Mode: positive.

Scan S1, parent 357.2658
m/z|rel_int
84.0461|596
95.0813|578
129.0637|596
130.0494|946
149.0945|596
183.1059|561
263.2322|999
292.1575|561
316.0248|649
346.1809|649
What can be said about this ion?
Tentative composition C20H37O5+. This scan alone may not settle the call. Much of the strong signal is not assigned to this ion. Retention 5.6 min.

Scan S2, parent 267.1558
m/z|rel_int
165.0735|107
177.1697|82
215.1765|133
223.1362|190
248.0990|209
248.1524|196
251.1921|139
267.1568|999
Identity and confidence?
Tentative composition C13H24NaO4+. Another ion of the same compound would help confirm this. Retention 5.6 min.

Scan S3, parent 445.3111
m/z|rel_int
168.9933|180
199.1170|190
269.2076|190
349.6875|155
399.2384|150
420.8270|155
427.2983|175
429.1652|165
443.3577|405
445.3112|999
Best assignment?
Ion formula C22H46NaO7+; adduct and structure open. Another ion of the same compound would help confirm this. Much of the strong signal is not assigned to this ion. Retention 5.7 min.

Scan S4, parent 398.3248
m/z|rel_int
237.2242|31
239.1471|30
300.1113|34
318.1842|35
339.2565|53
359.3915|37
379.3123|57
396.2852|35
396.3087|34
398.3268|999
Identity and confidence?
Tentative composition C23H44NO4+. This scan alone may not settle the call. Retention 5.7 min.

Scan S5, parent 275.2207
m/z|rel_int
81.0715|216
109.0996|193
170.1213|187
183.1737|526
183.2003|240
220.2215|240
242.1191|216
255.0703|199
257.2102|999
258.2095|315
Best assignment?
Tentatively the lipid MG 12:0 (C15H30O4, [M+H]+). Retention 5.7 min.

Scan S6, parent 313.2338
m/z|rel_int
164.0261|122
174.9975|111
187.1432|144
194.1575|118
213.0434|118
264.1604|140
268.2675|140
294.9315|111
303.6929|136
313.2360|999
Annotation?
Tentative composition C18H33O4+. This scan alone may not settle the call. Retention 5.7 min.

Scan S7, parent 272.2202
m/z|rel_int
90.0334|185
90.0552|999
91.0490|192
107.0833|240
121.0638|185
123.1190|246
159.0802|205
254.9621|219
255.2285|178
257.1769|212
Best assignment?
Likely formula C15H29NO3 ([M+H]+, ion C15H30NO3+). Much of the strong signal is not assigned to this ion. Retention 5.7 min.

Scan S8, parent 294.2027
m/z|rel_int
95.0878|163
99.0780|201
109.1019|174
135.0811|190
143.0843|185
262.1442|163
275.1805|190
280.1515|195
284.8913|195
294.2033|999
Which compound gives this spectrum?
Ion formula C15H29NNaO3+; adduct and structure open. Another ion of the same compound would help confirm this. Retention 5.7 min.

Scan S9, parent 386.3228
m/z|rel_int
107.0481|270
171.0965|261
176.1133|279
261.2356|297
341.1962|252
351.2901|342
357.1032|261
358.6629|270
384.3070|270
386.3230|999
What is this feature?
Tentative composition C22H44NO4+. This scan alone may not settle the call. Much of the strong signal is not assigned to this ion. Retention 5.8 min.

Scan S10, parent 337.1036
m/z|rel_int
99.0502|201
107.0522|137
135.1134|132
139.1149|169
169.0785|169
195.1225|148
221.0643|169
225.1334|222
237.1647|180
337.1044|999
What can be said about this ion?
Tentative composition C18H18NaO5+. Another ion of the same compound would help confirm this. Much of the strong signal is not assigned to this ion. Retention 5.8 min.

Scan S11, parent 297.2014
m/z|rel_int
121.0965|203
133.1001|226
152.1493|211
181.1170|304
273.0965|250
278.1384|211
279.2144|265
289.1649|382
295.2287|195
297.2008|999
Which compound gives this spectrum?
Ion formula C15H30NaO4+; adduct and structure open. Another ion of the same compound would help confirm this. Retention 5.8 min.

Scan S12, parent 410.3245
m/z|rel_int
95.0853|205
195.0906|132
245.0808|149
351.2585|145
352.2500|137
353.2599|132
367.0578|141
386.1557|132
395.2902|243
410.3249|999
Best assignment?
Tentative composition C24H44NO4+. This scan alone may not settle the call. Retention 5.8 min.

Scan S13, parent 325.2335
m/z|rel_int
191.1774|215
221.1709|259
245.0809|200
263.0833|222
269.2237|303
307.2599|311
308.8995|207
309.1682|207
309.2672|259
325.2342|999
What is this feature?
Tentative composition C17H34NaO4+. Another ion of the same compound would help confirm this. Much of the strong signal is not assigned to this ion. Retention 5.8 min.

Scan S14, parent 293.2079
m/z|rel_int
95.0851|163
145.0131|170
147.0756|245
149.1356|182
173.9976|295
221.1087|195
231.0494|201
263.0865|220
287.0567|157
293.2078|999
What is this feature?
Tentative composition C18H29O3+. This scan alone may not settle the call. Much of the strong signal is not assigned to this ion. Retention 5.8 min.

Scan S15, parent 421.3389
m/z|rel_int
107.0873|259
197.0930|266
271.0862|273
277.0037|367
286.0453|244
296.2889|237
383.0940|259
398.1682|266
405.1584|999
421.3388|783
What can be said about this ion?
Ion formula C23H46N2NaO3+; adduct and structure open. Another ion of the same compound would help confirm this. Much of the strong signal is not assigned to this ion. Retention 5.8 min.

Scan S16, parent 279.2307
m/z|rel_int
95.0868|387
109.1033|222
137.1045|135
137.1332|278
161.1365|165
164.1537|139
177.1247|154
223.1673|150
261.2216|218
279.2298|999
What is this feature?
Ion formula C18H31O2+; adduct and structure open. Retention 5.9 min.

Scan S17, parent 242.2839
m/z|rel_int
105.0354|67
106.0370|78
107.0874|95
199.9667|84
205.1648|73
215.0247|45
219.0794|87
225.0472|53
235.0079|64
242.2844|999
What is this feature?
Tentative composition C16H36N+. Retention 5.9 min.

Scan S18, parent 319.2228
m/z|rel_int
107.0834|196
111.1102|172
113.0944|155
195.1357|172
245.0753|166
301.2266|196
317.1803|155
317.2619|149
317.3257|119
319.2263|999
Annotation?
Tentative composition C20H31O3+. This scan alone may not settle the call. Retention 5.9 min.

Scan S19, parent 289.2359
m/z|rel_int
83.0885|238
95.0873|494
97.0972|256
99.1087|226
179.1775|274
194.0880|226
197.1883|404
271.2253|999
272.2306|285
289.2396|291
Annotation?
Tentatively the lipid MG 13:0 (C16H32O4, [M+H]+). Much of the strong signal is not assigned to this ion. Retention 6.0 min.

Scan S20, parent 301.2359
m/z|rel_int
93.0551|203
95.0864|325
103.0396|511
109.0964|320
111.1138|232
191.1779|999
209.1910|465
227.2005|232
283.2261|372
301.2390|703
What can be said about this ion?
Tentative composition C17H33O4+. Confidence 0.60. Retention 6.0 min.
Peak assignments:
- 301.2390 C17H33O4+ (precursor)
- 283.2261 C17H31O3+ (H2O lost)
- 227.2005 C14H27O2+ (C3H6O2 lost)
- 209.1910 C14H25O+ (C3H8O3 lost)
- 191.1779 C14H23+
- 103.0396 C4H7O3+
- 95.0864 C7H11+
- 93.0551 C3H9O3+

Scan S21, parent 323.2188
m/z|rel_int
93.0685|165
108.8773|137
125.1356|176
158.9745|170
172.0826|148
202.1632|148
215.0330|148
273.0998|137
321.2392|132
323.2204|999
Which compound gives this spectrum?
Ion formula C17H32NaO4+; adduct and structure open. Another ion of the same compound would help confirm this. Retention 6.0 min.

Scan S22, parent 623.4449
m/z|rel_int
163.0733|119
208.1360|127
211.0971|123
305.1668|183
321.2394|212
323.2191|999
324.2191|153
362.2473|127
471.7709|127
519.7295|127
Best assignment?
Tentatively the lipid MG 14:1 (C17H32O4, [2M+Na]+). Another ion of the same compound would help confirm this. Confidence 0.54. Retention 6.0 min.
Peak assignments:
- 211.0971 C11H15O4+
- 163.0733 C8H12NaO2+

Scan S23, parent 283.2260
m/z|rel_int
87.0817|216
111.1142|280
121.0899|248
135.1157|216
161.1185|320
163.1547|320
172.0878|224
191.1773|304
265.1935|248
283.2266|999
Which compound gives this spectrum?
Tentative composition C17H31O3+. This scan alone may not settle the call. Much of the strong signal is not assigned to this ion. Retention 6.0 min.

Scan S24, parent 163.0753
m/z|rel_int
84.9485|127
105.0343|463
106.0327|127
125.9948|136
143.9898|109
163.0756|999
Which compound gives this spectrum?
Ion formula C10H11O2+; adduct and structure open. Possibly formed in the source. Retention 6.0 min.

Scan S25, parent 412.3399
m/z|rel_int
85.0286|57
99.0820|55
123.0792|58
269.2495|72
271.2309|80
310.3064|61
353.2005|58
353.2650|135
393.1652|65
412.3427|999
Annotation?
Ion formula C24H46NO4+; adduct and structure open. This scan alone may not settle the call. Retention 6.1 min.

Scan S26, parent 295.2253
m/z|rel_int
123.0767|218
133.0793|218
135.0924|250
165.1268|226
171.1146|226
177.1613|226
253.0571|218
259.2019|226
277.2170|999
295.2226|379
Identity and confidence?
Likely formula C18H30O3 ([M+H]+, ion C18H31O3+). Retention 6.2 min.

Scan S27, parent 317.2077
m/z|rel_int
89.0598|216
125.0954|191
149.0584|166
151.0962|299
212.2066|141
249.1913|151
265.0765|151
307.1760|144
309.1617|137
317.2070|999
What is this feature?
Tentative composition C18H30NaO3+. Another ion of the same compound would help confirm this. Retention 6.2 min.

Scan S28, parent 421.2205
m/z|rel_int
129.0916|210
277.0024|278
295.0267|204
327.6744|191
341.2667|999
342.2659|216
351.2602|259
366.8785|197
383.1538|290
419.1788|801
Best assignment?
Tentative composition C18H38NaO7S+. This scan alone may not settle the call. Much of the strong signal is not assigned to this ion. Retention 6.2 min.

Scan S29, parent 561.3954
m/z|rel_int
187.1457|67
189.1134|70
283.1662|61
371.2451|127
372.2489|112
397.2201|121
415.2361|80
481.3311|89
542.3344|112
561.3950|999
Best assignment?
Tentative composition C28H58NaO9+. Another ion of the same compound would help confirm this. Retention 6.3 min.

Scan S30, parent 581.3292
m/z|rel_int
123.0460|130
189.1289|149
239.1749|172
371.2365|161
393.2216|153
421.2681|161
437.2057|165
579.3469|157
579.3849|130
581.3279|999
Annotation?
Tentative composition C29H50NaO10+. Retention 6.3 min.
Peak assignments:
- 581.3279 C29H50NaO10+ (precursor)
- 393.2216 C20H34NaO6+
- 371.2365 C18H36NaO6+
- 189.1289 C13H17O+
- 123.0460 C7H7O2+

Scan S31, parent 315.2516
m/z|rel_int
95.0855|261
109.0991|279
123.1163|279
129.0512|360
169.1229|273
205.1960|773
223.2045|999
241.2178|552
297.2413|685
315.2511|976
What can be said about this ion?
Tentatively the lipid MG 15:1 (C18H34O4, [M+H]+). Confidence 0.58. Retention 6.3 min.
Peak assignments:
- 315.2511 C18H35O4+ (precursor)
- 297.2413 C18H33O3+ (H2O lost)
- 241.2178 C15H29O2+ (C3H6O2 lost)
- 223.2045 C15H27O+ (C3H8O3 lost)
- 205.1960 C15H25+
- 169.1229 C10H17O2+
- 123.1163 C9H15+
- 95.0855 C7H11+

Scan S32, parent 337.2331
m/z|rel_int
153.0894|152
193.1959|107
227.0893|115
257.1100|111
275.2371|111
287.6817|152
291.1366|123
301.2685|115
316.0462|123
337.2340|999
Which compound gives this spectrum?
Tentative composition C18H34NaO4+. Another ion of the same compound would help confirm this. Retention 6.3 min.

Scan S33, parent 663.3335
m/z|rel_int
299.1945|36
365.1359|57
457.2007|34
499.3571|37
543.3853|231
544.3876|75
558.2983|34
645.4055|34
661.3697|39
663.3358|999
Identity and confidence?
No annotation. Retention 6.4 min.

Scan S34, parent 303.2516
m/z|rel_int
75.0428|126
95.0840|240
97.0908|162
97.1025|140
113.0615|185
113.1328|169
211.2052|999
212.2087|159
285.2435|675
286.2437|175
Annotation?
Probably MG 14:0, C17H34O4, as [M+H]+. Confidence 0.90. Retention 6.4 min.
Peak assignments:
- 285.2435 C17H33O3+ (H2O lost)
- 211.2052 C14H27O+ (C3H8O3 lost)
- 113.1328 C8H17+
- 113.0615 C6H9O2+
- 97.1025 C7H13+
- 95.0840 C7H11+
- 75.0428 C3H7O2+

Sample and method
Organism or sample type: Homo sapiens
Instrument: maXis
Time: Week 6
Method: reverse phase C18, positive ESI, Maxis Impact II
Clinical group: healthy
Material: skin swab, armpit
Dataset: Lululemon clothes study
Keywords: clothes, beauty
